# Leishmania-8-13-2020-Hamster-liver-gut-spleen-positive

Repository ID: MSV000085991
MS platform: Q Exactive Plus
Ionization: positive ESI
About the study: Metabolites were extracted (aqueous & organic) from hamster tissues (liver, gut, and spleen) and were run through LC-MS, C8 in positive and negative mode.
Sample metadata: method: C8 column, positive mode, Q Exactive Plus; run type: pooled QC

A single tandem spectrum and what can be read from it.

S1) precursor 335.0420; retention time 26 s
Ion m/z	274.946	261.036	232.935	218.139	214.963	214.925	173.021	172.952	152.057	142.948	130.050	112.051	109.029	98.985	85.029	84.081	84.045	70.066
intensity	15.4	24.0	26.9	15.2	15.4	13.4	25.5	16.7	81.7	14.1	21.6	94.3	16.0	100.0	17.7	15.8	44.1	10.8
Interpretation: Small ions: 130.050 C5H8NO3+, 112.051 C4H6N3O+, 109.029 C6H5O2+, 85.029 C4H5O2+, 84.081 C5H10N+, 84.045 C4H6NO+, 70.066 C4H8N+. Often a marker: 84.081 (lysine or pipecolate immonium), 84.045 (glutamate or glutamine fragment); isomers are possible.
